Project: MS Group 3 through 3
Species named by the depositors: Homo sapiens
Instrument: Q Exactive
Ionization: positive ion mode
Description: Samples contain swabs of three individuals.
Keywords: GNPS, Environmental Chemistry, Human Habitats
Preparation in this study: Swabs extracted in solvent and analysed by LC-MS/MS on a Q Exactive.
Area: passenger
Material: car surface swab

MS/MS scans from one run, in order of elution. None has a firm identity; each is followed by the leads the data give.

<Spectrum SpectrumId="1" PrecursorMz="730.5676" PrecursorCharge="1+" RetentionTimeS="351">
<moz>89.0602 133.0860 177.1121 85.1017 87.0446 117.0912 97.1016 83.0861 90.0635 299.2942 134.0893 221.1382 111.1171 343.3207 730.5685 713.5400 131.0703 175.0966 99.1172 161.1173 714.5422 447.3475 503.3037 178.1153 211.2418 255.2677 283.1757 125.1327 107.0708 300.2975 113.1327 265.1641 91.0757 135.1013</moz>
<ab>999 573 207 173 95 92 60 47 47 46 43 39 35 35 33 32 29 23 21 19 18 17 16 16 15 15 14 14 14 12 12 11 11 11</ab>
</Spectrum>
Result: [M+NH4]+ of C37H76O12; a weak lead is CCCCCCCCCCCCCCCOCCOCCOCCOCCOCCOCCOCCOCCOCCOCCOCCO or something close to it. Likely class: Organooxygen compounds. Confidence 0.52.
Fragment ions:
  730.5685: C37H80NO12+ (precursor)
  299.2942: C19H39O2+
  177.1121: C8H17O4+
  133.0860: C6H13O3+
  117.0912: C6H13O2+
  97.1016: C7H13+
  89.0602: C4H9O2+
  87.0446: C4H7O2+
  85.1017: C6H13+
  83.0861: C6H11+
Ranked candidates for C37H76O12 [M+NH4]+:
  CCCCCCCCCCCCCCCOCCOCCOCCOCCOCCOCCOCCOCCOCCOCCOCCO, p=0.41
  none of these, p=0.59

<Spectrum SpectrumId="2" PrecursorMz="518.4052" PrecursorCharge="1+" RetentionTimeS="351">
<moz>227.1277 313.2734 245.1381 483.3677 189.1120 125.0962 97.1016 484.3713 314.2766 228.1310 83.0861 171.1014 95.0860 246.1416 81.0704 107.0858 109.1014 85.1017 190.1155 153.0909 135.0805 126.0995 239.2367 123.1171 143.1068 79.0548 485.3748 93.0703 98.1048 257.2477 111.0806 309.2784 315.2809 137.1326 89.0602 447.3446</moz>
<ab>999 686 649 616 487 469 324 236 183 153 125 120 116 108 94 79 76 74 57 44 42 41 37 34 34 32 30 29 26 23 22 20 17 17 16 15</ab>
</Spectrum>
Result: Best ion formula, uncertain: C28H56NO7+.
Fragment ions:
  483.3677: C28H51O6+ loss of H2O + NH3
  313.2734: C19H37O3+
  245.1381: C12H21O5+
  227.1277: C12H19O4+
  189.1120: C9H17O4+
  171.1014: C9H15O3+
  153.0909: C9H13O2+
  109.1014: C8H13+
  107.0858: C8H11+
  97.1016: C7H13+
  95.0860: C7H11+
  85.1017: C6H13+
  83.0861: C6H11+
  81.0704: C6H9+

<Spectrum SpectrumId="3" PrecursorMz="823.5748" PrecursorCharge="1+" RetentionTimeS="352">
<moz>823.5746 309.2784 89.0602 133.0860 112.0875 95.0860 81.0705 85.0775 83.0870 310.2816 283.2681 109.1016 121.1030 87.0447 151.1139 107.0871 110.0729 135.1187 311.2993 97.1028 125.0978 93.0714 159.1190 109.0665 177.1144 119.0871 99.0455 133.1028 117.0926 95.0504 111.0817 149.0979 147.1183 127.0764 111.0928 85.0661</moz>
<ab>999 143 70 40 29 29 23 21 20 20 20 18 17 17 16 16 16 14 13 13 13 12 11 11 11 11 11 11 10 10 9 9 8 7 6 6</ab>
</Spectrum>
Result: Likely formula C41H84O14 ([M+Na]+, ion C41H84NaO14+). Another ion of the same compound would help confirm this. Confidence 0.78.
Fragment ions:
  823.5746: C41H84NaO14+ (precursor)
  309.2784: C20H37O2+
  133.0860: C6H13O3+
  127.0764: C7H11O2+
  109.1016: C8H13+
  95.0860: C7H11+
  89.0602: C4H9O2+
  87.0447: C4H7O2+
  81.0705: C6H9+

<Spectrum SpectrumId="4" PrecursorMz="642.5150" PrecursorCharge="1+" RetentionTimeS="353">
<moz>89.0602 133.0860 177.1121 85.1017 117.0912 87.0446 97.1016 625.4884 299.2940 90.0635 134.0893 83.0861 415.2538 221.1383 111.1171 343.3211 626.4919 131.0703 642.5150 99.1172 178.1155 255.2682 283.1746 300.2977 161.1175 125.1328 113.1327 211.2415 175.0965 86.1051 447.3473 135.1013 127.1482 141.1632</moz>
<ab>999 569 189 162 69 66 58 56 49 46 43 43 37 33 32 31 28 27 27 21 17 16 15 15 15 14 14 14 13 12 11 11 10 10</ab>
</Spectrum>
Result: [M+NH4]+ of C33H68O10; a weak lead is CCCCCCCCCCCCCCCOCCOCCOCCOCCOCCOCCOCCOCCOCCO or something close to it. Confidence 0.52.
Fragment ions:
  642.5150: C33H72NO10+ (precursor)
  625.4884: C33H69O10+ loss of NH3
  299.2940: C19H39O2+
  177.1121: C8H17O4+
  133.0860: C6H13O3+
  117.0912: C6H13O2+
  97.1016: C7H13+
  89.0602: C4H9O2+
  87.0446: C4H7O2+
  85.1017: C6H13+
  83.0861: C6H11+
Ranked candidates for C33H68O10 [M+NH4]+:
  CCCCCCCCCCCCCCCOCCOCCOCCOCCOCCOCCOCCOCCOCCO, p=0.52
  none of these, p=0.48

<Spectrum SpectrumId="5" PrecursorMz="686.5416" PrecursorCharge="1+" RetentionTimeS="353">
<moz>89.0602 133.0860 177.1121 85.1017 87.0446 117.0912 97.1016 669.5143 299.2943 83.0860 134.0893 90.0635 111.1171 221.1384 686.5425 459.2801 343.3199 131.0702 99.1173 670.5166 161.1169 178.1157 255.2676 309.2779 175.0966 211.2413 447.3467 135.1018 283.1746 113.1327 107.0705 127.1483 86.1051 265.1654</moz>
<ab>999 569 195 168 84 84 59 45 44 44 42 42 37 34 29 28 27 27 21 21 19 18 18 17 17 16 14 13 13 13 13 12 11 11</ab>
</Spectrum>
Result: [M+NH4]+ of C35H72O11; a weak lead is CCCCCCCCCCCCCCCOCCOCCOCCOCCOCCOCCOCCOCCOCCOCCO or something close to it. Likely class: Organooxygen compounds. Confidence 0.52.
Fragment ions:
  686.5425: C35H76NO11+ (precursor)
  669.5143: C35H73O11+ loss of NH3
  299.2943: C19H39O2+
  177.1121: C8H17O4+
  133.0860: C6H13O3+
  117.0912: C6H13O2+
  97.1016: C7H13+
  89.0602: C4H9O2+
  87.0446: C4H7O2+
  85.1017: C6H13+
  83.0860: C6H11+
Ranked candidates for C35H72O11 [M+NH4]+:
  CCCCCCCCCCCCCCCOCCOCCOCCOCCOCCOCCOCCOCCOCCOCCO, p=0.37
  none of these, p=0.63

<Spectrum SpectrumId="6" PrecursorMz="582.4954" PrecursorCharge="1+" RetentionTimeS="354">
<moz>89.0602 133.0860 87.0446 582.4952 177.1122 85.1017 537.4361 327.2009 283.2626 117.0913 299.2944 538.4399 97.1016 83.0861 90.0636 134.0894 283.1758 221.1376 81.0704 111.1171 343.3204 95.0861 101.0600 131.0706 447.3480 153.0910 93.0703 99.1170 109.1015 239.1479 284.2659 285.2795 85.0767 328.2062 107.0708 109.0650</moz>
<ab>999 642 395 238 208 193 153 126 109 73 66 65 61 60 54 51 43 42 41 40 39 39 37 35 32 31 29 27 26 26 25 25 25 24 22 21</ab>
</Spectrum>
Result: Likely formula C31H64O8 ([M+NH4]+, ion C31H68NO8+). Confidence 0.79.
Fragment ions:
  582.4952: C31H68NO8+ (precursor)
  537.4361: C29H61O8+ loss of C2H7N
  327.2009: C14H31O8+
  299.2944: C19H39O2+
  283.2626: C18H35O2+
  283.1758: C12H27O7+
  117.0913: C6H13O2+
  111.1171: C8H15+
  97.1016: C7H13+
  87.0446: C4H7O2+
  85.1017: C6H13+
  83.0861: C6H11+
  81.0704: C6H9+
Ranked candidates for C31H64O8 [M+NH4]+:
  CCCCCCCCCCCCCCCCCOCCOCCOCCOCCOCCOCCOCCO, p=0.46
  none of these, p=0.54

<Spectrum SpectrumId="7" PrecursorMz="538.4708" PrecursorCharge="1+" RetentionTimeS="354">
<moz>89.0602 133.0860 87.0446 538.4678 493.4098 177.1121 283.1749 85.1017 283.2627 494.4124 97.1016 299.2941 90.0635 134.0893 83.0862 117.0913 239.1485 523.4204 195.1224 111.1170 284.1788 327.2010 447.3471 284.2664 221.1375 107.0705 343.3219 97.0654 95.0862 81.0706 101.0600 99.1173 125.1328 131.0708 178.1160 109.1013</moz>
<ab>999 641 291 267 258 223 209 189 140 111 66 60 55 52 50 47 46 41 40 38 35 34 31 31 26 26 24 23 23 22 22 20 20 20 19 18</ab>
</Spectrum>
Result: Small ions: 133.0860 C6H13O3+, 97.1016 C7H13+, 89.0602 C4H9O2+, 87.0446 C4H7O2+, 85.1017 C6H13+, 83.0862 C6H11+. Often a marker: 133.0860 (polyethylene glycol unit), 89.0602 (polyethylene glycol unit); isomers are possible. Formula: undetermined. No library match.

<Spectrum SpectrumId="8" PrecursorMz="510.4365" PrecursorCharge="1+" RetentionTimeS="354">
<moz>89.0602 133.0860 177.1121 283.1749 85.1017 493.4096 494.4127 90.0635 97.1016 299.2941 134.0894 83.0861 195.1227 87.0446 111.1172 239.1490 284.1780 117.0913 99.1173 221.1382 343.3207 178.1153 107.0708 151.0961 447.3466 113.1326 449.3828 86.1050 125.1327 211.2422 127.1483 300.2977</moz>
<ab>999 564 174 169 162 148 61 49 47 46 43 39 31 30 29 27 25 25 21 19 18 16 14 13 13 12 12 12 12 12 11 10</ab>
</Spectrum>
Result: [M+NH4]+ of C27H56O7; a weak lead is CCCCCCCCCCCCCCCOCCOCCOCCOCCOCCOCCO or something close to it. Confidence 0.51.
Fragment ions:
  493.4096: C27H57O7+ loss of NH3
  283.1749: C12H27O7+
  97.1016: C7H13+
  85.1017: C6H13+
Ranked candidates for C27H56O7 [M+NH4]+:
  CCCCCCCCCCCCCCCOCCOCCOCCOCCOCCOCCO, p=0.51
  none of these, p=0.49

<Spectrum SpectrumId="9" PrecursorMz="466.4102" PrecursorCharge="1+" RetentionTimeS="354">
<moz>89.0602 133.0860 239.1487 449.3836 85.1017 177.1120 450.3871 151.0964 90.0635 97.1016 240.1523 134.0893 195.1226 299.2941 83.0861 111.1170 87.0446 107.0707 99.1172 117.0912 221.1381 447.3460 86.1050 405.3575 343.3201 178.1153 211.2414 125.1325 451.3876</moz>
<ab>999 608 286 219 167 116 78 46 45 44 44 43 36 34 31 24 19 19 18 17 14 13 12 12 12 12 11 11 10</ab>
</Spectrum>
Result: [M+NH4]+ of C25H52O6; a weak lead is CCCCCCCCCCCCCCCOCCOCCOCCOCCOCCO or something close to it. Likely class: Organooxygen compounds. Confidence 0.54.
Fragment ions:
  449.3836: C25H53O6+ loss of NH3
  239.1487: C10H23O6+
  151.0964: C6H15O4+
  97.1016: C7H13+
  85.1017: C6H13+
Ranked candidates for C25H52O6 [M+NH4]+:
  CCCCCCCCCCCCCCCOCCOCCOCCOCCOCCO, p=0.54
  none of these, p=0.46

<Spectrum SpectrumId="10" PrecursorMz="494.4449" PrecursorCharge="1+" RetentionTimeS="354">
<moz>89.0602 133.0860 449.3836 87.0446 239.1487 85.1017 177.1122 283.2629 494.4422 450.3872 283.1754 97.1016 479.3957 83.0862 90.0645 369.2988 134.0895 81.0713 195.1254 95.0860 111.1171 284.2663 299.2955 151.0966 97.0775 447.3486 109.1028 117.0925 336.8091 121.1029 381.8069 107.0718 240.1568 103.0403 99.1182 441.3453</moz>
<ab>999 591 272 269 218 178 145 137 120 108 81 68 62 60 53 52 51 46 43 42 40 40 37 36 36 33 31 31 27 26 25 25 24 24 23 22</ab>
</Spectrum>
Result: Small ions: 133.0860 C6H13O3+, 97.1016 C7H13+, 89.0602 C4H9O2+, 87.0446 C4H7O2+, 85.1017 C6H13+, 83.0862 C6H11+. Often a marker: 133.0860 (polyethylene glycol unit), 89.0602 (polyethylene glycol unit); isomers are possible. Formula: undetermined. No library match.

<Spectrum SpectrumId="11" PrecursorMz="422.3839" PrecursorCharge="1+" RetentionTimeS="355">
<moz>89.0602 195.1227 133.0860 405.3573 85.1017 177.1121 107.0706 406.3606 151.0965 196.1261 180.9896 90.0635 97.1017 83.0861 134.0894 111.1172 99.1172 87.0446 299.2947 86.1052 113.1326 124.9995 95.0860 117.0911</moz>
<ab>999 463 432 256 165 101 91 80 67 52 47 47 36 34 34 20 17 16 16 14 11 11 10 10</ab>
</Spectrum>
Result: [M+NH4]+ of C23H48O5; a weak lead is 2-[2-[2-(2-pentadecoxyethoxy)ethoxy]ethoxy]ethanol, CCCCCCCCCCCCCCCOCCOCCOCCOCCO or something close to it. Confidence 0.53.
Fragment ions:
  405.3573: C23H49O5+ loss of NH3
  195.1227: C8H19O5+
  151.0965: C6H15O4+
  107.0706: C4H11O3+
  85.1017: C6H13+
Ranked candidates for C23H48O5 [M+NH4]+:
  2-[2-[2-(2-pentadecoxyethoxy)ethoxy]ethoxy]ethanol, CCCCCCCCCCCCCCCOCCOCCOCCOCCO, p=0.53
  none of these, p=0.47

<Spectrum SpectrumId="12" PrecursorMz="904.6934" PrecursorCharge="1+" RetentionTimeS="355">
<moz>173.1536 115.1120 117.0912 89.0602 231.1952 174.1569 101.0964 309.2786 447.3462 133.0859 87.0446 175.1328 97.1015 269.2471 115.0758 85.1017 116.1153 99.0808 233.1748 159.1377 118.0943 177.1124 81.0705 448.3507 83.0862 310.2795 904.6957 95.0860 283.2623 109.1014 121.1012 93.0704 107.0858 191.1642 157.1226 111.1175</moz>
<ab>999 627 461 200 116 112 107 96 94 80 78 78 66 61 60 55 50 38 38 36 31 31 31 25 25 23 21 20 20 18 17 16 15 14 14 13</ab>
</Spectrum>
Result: Best ion formula, uncertain: C46H98NO15+. Confidence 0.66.
Fragment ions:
  904.6957: C46H98NO15+ (precursor)
  447.3462: C28H47O4+
  309.2786: C20H37O2+
  269.2471: C17H33O2+
  231.1952: C13H27O3+
  175.1328: C9H19O3+
  173.1536: C10H21O2+
  133.0859: C6H13O3+
  117.0912: C6H13O2+
  115.1120: C7H15O+
  115.0758: C6H11O2+
  101.0964: C6H13O+
  97.1015: C7H13+
  89.0602: C4H9O2+
  87.0446: C4H7O2+
  85.1017: C6H13+
Ranked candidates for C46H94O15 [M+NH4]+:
  CCCCOCC(C)OCC(C)OCC(C)OCC(C)OCC(C)OCC(C)OCC(C)OCC(C)OCC(C)OCC(C)OCC(C)OCC(C)OCC(C)OCC(C)O, p=0.43
  CCCCOC(C)COC(C)COC(C)COC(C)COC(C)COC(C)COC(C)COC(C)COC(C)COC(C)COC(C)COC(C)COC(C)COC(C)CO, p=0.09
  none of these, p=0.48

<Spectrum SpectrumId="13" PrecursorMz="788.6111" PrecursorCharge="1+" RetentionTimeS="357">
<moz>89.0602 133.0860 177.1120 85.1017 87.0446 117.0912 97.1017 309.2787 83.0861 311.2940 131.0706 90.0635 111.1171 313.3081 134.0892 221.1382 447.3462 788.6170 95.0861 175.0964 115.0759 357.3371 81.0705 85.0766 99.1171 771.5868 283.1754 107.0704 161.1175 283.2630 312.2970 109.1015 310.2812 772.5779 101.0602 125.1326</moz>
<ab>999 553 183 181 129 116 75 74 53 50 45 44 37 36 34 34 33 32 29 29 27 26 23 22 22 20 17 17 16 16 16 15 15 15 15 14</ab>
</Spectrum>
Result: [M+NH4]+ of C40H82O13; a weak lead is CCCCCCCCCCCCCCCCOCCOCCOCCOCCOCCOCCOCCOCCOCCOCCOCCOCCO or something close to it. Confidence 0.52.
Fragment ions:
  788.6170: C40H86NO13+ (precursor)
  311.2940: C20H39O2+
  309.2787: C20H37O2+
  177.1120: C8H17O4+
  133.0860: C6H13O3+
  131.0706: C6H11O3+
  117.0912: C6H13O2+
  97.1017: C7H13+
  89.0602: C4H9O2+
  87.0446: C4H7O2+
  85.1017: C6H13+
  83.0861: C6H11+
Ranked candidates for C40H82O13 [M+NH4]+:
  CCCCCCCCCCCCCCCCOCCOCCOCCOCCOCCOCCOCCOCCOCCOCCOCCOCCO, p=0.38
  CCCCCCCCC(CCCCCC)COCCOCCOCCOCCOCCOCCOCCOCCOCCOCCOCCOCCO, p=0.05
  CCCCCCCCCCCCC(CC)COCCOCCOCCOCCOCCOCCOCCOCCOCCOCCOCCOCCO, p=0.04
  none of these, p=0.53

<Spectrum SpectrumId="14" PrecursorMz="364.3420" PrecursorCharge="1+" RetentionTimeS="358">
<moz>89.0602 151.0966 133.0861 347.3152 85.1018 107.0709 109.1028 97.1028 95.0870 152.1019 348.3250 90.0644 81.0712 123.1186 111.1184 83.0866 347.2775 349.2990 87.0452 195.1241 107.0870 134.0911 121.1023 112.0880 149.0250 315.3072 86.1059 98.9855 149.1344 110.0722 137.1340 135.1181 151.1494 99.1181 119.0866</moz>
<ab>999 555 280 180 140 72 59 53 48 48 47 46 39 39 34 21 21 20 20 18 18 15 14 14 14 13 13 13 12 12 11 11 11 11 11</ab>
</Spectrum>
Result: [M+NH4]+ of C20H42O4; a weak lead is 2-[2-(2-tetradecoxyethoxy)ethoxy]ethanol, CCCCCCCCCCCCCCOCCOCCOCCO or something close to it. Confidence 0.60.
Fragment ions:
  347.3152: C20H43O4+ loss of NH3
  151.0966: C6H15O4+
  107.0709: C4H11O3+
  85.1018: C6H13+
Ranked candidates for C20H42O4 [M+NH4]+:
  2-[2-(2-tetradecoxyethoxy)ethoxy]ethanol, CCCCCCCCCCCCCCOCCOCCOCCO, p=0.60
  none of these, p=0.40

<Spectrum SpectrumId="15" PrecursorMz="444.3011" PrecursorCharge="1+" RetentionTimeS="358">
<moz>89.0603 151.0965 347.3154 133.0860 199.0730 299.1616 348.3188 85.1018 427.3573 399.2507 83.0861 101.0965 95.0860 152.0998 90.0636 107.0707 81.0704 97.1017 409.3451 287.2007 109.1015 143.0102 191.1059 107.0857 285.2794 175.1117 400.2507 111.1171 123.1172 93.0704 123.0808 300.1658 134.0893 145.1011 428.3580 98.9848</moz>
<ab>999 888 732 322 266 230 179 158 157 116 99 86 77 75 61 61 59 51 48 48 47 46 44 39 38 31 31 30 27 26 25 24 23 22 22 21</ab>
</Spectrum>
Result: Small ions: 133.0860 C6H13O3+, 107.0707 C4H11O3+, 101.0965 C6H13O+, 97.1017 C7H13+, 95.0860 C7H11+, 89.0603 C4H9O2+, 85.1018 C6H13+, 83.0861 C6H11+, 81.0704 C6H9+. Often a marker: 133.0860 (polyethylene glycol unit), 89.0603 (polyethylene glycol unit); isomers are possible. Formula: undetermined. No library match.

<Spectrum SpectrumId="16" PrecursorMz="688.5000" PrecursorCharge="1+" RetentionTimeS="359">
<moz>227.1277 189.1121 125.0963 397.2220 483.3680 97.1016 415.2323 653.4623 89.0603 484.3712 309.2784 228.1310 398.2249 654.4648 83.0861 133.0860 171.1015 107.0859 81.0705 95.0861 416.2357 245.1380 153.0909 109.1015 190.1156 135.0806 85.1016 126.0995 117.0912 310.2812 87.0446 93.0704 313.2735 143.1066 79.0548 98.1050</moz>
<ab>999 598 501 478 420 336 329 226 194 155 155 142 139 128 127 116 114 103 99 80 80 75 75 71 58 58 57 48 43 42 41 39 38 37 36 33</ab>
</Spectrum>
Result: Best ion formula, uncertain: C37H70NO10+.
Fragment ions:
  653.4623: C37H65O9+ loss of H2O + NH3
  483.3680: C28H51O6+
  415.2323: C21H35O8+
  309.2784: C20H37O2+
  245.1380: C12H21O5+
  227.1277: C12H19O4+
  189.1121: C9H17O4+
  171.1015: C9H15O3+
  153.0909: C9H13O2+
  117.0912: C6H13O2+
  109.1015: C8H13+
  107.0859: C8H11+
  97.1016: C7H13+
  95.0861: C7H11+
  87.0446: C4H7O2+
  85.1016: C6H13+
  83.0861: C6H11+
  81.0705: C6H9+
